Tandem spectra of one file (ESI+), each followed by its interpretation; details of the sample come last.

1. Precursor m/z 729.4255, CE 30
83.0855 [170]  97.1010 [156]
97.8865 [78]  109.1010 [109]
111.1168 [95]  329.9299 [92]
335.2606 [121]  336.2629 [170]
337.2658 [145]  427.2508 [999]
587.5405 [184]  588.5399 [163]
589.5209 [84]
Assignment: Low-mass fragments fit 111.1168 C8H15+, 109.1010 C8H13+, 97.1010 C7H13+, 83.0855 C6H11+. It comes off at 851 s.

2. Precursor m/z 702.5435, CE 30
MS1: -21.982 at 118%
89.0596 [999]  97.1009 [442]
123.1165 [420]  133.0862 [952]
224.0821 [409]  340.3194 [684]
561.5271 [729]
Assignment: Ion formula probably C39H77NO7P+. Estimated probability 0.62. It comes off at 852 s.
Assigned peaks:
  97.1009 C7H13+
  123.1165 C9H15+
  224.0821 C15H12O2+•

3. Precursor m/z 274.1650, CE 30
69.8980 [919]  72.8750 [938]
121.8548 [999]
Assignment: The ion is C13H24NO5+. A better scan would help confirm this. Much of the strong signal is not assigned to this ion. It comes off at 852 s.

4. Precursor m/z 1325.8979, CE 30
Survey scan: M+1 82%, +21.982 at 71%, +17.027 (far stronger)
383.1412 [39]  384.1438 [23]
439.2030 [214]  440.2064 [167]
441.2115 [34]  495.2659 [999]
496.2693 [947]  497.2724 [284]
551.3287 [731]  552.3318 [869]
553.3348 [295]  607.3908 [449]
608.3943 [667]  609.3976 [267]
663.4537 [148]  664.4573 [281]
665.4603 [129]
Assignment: Ion formula probably C84H127O8P2+. Another ion of the same compound would help confirm this. Much of the strong signal is not assigned to this ion. It comes off at 853 s.

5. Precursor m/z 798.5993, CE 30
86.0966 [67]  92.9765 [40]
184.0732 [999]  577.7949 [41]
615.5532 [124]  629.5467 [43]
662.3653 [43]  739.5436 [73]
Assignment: Ion formula probably C45H85NO8P+. Estimated probability 0.57. It comes off at 853 s.
Assigned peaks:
  86.0966 C5H12N+
  184.0732 C5H15NO4P+

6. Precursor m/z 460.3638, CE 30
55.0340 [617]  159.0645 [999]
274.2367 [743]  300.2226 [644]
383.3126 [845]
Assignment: Ion formula probably C25H50NO6+. It comes off at 855 s.

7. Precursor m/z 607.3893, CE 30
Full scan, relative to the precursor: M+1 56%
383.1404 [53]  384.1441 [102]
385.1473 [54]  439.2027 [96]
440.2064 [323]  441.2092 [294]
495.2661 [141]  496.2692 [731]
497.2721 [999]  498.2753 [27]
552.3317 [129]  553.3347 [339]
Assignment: Ion formula probably C38H56O4P+. A better scan would help confirm this. Much of the strong signal is not assigned to this ion. It comes off at 856 s.

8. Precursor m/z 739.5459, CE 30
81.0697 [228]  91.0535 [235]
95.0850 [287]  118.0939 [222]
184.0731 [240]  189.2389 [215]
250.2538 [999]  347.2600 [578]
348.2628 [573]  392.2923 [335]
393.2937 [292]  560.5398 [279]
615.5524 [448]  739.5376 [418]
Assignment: Ion formula probably C42H77NO7P+. The selected precursor is its M+1 isotope peak. It comes off at 857 s.

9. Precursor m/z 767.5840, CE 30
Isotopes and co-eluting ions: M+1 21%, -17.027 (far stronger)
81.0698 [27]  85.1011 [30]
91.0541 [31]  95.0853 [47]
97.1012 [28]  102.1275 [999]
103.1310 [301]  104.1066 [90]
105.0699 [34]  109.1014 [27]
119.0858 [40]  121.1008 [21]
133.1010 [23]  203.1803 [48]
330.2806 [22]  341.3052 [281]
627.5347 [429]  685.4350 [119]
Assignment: Low-mass fragments fit 104.1066 C5H14NO+, 102.1275 C6H16N+. It comes off at 857 s.

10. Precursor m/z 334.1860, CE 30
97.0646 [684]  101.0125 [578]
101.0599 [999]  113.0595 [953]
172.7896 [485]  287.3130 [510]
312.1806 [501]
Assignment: Ion formula probably C15H28NO7+. A better scan would help confirm this. Estimated probability 0.88. It comes off at 858 s.
Assigned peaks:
  97.0646 C6H9O+
  101.0599 C5H9O2+
  113.0595 C6H9O2+

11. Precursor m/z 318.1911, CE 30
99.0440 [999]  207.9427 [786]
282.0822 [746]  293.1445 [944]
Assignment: The ion is C15H28NO6+. A better scan would help confirm this. Much of the strong signal is not assigned to this ion. It comes off at 858 s.

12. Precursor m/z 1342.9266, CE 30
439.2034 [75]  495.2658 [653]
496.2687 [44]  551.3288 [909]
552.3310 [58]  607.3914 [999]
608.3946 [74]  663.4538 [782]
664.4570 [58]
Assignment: Ion formula probably C84H130NO8P2+. Another ion of the same compound would help confirm this. Much of the strong signal is not assigned to this ion. It comes off at 859 s.

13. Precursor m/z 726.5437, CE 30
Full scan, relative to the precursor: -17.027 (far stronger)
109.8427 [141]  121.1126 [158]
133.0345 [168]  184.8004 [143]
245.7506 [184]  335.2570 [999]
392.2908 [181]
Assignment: Ion formula probably C41H77NO7P+. Likely class: Glycerophospholipids. Estimated probability 0.81. It comes off at 859 s.
Assigned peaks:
  335.2570 C21H35O3+
  392.2908 C20H43NO4P+

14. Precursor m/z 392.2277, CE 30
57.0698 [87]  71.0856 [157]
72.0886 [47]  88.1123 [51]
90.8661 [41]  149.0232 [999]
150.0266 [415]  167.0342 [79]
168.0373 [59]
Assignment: Ion formula probably C18H34NO8+. The call may need more than this one scan. Estimated probability 0.73. The spectrum may be mixed. It comes off at 860 s.
Assigned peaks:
  57.0698 C4H9+
  71.0856 C5H11+
  149.0232 C8H5O3+
  167.0342 C8H7O4+

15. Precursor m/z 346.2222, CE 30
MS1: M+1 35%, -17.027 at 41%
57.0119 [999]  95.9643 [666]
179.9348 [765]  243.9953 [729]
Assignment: Ion formula probably C17H32NO6+. A better scan would help confirm this. Much of the strong signal is not assigned to this ion. It comes off at 860 s.

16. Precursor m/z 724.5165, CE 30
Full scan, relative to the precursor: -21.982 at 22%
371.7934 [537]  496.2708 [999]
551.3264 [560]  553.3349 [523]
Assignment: Ion formula probably C35H75NNaO12+. Another ion of the same compound would help confirm this. Estimated probability 0.70. It comes off at 860 s.
Assigned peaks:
  496.2708 C20H43NNaO11+

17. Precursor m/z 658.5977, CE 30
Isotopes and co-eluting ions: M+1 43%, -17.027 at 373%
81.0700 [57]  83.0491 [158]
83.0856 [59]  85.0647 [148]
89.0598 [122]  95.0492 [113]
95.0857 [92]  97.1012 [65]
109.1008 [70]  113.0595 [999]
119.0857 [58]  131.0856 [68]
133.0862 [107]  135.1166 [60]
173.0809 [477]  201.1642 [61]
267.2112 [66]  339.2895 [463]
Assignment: Low-mass fragments fit 173.0809 C8H13O4+, 135.1166 C10H15+, 131.0856 C10H11+, 119.0857 C9H11+, 113.0595 C6H9O2+, 109.1008 C8H13+, 97.1012 C7H13+, 95.0857 C7H11+, 95.0492 C6H7O+, 89.0598 C4H9O2+, 85.0647 C5H9O+, 83.0856 C6H11+, 83.0491 C5H7O+, 81.0700 C6H9+. It comes off at 860 s.

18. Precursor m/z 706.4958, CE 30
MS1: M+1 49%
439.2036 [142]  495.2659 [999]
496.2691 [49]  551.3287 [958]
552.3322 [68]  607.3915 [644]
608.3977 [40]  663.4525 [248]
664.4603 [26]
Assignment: Tentative formulas, best first: C44H69NO4P+ (score 0.43, explains 81%). It comes off at 860 s.

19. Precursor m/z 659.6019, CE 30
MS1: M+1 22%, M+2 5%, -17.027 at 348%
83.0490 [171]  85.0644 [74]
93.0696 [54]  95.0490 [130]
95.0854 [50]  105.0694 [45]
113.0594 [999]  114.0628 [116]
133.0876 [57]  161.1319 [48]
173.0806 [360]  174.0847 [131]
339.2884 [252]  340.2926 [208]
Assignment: Low-mass fragments fit 173.0806 C8H13O4+, 113.0594 C6H9O2+, 95.0854 C7H11+, 95.0490 C6H7O+, 93.0696 C7H9+, 85.0644 C5H9O+, 83.0490 C5H7O+. It comes off at 861 s.

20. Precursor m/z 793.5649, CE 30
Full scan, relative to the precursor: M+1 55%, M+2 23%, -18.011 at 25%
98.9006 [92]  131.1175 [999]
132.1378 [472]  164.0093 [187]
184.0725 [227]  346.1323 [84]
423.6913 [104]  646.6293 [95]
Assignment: Low-mass fragments fit 132.1378 C7H18NO+, 131.1175 C6H15N2O+. It comes off at 861 s.

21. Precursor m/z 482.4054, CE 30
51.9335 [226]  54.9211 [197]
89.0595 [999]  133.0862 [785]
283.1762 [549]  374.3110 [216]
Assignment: Ion C25H56NO7+, likely [M+NH4]+ of C25H52O7; structure open. Likely class: Organooxygen compounds. A better scan would help confirm this. Estimated probability 0.87. It comes off at 861 s.
Ranked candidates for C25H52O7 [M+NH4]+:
  CCCCCCCCCCCCCOCCOCCOCCOCCOCCOCCO (25%)
  CCCCCCCCCCCC(C)OCCOCCOCCOCCOCCOCCO (in silico) (5%)
  other (70%)

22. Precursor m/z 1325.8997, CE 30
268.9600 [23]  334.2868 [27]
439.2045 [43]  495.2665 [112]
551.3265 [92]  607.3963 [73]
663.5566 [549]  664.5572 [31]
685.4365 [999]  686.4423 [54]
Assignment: Ion formula probably C84H127O8P2+. Another ion of the same compound would help confirm this. Much of the strong signal is not assigned to this ion. The spectrum may be mixed. It comes off at 861 s.

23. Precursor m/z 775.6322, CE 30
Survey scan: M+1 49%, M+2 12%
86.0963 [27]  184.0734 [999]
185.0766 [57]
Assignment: Probably SM 38:1;O3, C43H88N2O7P, as [M]+. Estimated probability 0.85. It comes off at 862 s.
Assigned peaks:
  184.0734 C5H15NO4P+

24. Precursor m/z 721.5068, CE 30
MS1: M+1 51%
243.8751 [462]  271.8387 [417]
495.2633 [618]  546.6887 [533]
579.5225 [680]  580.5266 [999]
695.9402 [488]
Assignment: Ion formula probably C44H70N2O4P+. Another ion of the same compound would help confirm this. It comes off at 862 s.

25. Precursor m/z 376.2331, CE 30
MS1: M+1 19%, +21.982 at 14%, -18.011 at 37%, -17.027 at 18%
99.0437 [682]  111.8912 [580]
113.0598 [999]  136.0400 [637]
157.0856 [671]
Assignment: Ion formula probably C18H34NO7+. Estimated probability 0.54. It comes off at 862 s.
Assigned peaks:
  99.0437 C5H7O2+
  113.0598 C6H9O2+
  136.0400 C7H6NO2+
  157.0856 C8H13O3+

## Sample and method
Organism or sample type: Caenorhabditis elegans
Acquired on: Thermo Orbitrap ID-X Tribrid
Medium: NGM plates with OP50, 51 mM NaCl
Material: whole worms (day 1 adults)
Time: day 1 adult
Genotype: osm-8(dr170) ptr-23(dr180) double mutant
Method: positive mode lipidomics, C18
Sample: sample source: C.Elegans tissue
Title: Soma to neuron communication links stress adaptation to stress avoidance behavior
